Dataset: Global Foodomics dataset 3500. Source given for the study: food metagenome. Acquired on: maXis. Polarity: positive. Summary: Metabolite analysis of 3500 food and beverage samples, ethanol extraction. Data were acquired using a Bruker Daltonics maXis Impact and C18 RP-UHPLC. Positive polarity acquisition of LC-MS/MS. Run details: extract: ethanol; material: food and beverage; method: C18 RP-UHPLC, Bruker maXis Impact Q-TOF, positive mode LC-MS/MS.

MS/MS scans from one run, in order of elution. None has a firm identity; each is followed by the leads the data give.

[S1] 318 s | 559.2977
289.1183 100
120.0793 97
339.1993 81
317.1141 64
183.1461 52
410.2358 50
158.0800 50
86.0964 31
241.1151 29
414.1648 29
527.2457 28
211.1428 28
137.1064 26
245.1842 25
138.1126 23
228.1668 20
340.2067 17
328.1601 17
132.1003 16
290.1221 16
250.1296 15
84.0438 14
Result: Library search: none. Formula: undetermined. Small ions: 137.1064 C8H13N2+, 86.0964 C5H12N+, 84.0438 C4H6NO+. Commonly read as 86.0964 (leucine or isoleucine immonium), though other structures fit.

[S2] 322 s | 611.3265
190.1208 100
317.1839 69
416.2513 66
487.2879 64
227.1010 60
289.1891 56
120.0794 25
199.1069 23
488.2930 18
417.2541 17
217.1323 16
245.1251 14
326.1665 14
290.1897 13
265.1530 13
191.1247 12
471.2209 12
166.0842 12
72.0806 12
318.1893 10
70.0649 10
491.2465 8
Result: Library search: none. Formula: undetermined. Small ions: 72.0806 C4H10N+, 70.0649 C4H8N+.

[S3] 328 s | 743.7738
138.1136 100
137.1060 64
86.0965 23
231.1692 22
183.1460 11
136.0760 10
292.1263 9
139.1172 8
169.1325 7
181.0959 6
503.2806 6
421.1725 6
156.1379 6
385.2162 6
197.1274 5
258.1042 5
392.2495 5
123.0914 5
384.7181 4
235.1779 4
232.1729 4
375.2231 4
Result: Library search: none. Formula: undetermined. Small ions: 156.1379 C9H18NO+, 136.0760 C8H10NO+, 86.0965 C5H12N+. Commonly read as 86.0965 (leucine or isoleucine immonium), though other structures fit.

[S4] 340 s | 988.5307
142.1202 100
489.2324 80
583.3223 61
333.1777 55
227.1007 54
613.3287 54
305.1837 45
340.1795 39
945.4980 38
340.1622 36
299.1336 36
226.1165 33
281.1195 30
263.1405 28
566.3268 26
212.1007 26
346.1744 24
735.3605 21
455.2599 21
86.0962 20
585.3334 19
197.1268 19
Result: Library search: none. Formula: undetermined. Small ions: 86.0962 C5H12N+. Commonly read as 86.0962 (leucine or isoleucine immonium), though other structures fit.

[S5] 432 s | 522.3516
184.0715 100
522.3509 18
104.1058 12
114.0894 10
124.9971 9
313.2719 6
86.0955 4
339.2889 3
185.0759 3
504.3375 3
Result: Ion formula probably C24H54NNaO7P+. This ion alone may not settle the call. Estimated probability 0.54.
Peak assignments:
522.3509: C24H54NNaO7P+ (precursor)
313.2719: C19H37O3+
184.0715: C9H12O4+•
104.1058: C5H14NO+
86.0955: C5H12N+

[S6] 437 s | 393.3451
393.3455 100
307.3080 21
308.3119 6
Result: Ion formula probably C24H45N2O2+. A better scan would help confirm this.

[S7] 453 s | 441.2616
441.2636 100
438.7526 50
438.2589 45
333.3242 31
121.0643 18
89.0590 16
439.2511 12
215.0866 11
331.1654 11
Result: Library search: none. Formula: undetermined. Small ions: 121.0643 C8H9O+, 89.0590 C4H9O2+. Commonly read as 89.0590 (polyethylene glycol unit), though other structures fit.

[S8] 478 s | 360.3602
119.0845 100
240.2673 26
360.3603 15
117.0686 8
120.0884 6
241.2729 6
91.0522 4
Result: Tentatively (4-ethylphenyl)methyl-dimethyl-tetradecylazanium, CCCCCCCCCCCCCC[N+](C)(C)Cc1ccc(CC)cc1 or a related isomer (C25H46N, [M]+). Estimated probability 0.62.
Peak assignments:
360.3603: C25H46N+ (precursor)
240.2673: C16H34N+
119.0845: C9H11+
117.0686: C9H9+
Ranked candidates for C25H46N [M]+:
(4-ethylphenyl)methyl-dimethyl-tetradecylazanium, CCCCCCCCCCCCCC[N+](C)(C)Cc1ccc(CC)cc1, p=0.62
something else, p=0.38

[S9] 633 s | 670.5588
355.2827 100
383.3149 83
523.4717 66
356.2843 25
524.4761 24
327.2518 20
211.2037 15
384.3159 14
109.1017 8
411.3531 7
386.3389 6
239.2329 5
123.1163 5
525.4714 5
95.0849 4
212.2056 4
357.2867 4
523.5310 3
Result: C39H76NO7+; most likely C39H72O7 as [M+NH4]+. No structure assigned. Estimated probability 0.93.
Peak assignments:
523.4717: C33H63O4+
383.3149: C23H43O4+
355.2827: C21H39O4+
327.2518: C19H35O4+
123.1163: C9H15+
109.1017: C8H13+

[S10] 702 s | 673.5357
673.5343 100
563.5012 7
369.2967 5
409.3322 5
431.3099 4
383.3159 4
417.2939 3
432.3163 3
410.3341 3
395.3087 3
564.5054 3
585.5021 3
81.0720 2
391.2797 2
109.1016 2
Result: C40H74NaO6+; most likely C40H74O6 as [M+Na]+. No structure assigned. Estimated probability 0.94.
Peak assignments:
673.5343: C40H74NaO6+ (precursor)
431.3099: C25H44NaO4+
391.2797: C22H40NaO4+
383.3159: C23H43O4+
369.2967: C20H42NaO4+
109.1016: C8H13+

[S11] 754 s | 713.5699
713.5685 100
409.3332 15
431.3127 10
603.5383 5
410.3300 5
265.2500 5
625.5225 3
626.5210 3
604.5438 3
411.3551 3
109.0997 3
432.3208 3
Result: Ion formula probably C43H78NaO6+. A better scan would help confirm this.

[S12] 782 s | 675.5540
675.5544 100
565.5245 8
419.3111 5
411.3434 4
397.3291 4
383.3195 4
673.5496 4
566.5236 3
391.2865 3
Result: Ion formula probably C40H76NaO6+.
